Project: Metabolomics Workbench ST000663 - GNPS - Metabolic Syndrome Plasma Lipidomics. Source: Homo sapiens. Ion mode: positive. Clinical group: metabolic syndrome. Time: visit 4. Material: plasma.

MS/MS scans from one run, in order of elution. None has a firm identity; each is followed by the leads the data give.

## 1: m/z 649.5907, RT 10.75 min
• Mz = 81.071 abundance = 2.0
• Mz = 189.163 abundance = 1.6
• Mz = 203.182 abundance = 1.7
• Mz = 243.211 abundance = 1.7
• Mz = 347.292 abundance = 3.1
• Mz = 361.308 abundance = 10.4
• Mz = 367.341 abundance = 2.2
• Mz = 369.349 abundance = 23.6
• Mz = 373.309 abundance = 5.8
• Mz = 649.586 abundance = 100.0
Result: A weak lead: CE 18:2, C45H76O2, [M+H]+. (p = 0.55).
Peaks: 649.586: C45H77O2+ (precursor) | 373.309: C25H41O2+ | 369.349: C27H45+ | 361.308: C24H41O2+ | 347.292: C23H39O2+ | 243.211: C18H27+ | 189.163: C14H21+

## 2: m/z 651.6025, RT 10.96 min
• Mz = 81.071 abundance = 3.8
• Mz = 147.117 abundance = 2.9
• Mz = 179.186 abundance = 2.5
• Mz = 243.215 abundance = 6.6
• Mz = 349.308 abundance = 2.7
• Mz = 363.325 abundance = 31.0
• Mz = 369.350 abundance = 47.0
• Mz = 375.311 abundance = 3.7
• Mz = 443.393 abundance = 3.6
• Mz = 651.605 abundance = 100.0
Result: A weak lead: CE 18:1, C45H78O2, [M+H]+. (p = 0.58).
Peaks: 651.605: C45H79O2+ (precursor) | 369.350: C27H45+ | 363.325: C24H43O2+ | 349.308: C23H41O2+ | 147.117: C11H15+ | 81.071: C6H9+

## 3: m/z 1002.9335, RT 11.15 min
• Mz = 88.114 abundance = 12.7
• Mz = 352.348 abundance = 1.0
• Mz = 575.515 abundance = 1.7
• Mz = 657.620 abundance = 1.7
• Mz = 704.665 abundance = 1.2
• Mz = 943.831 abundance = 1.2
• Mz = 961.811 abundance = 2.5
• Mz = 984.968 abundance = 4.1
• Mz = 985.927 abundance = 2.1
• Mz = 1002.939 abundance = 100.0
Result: Best ion formula, uncertain: C64H124NO6+. A better scan would help confirm this.
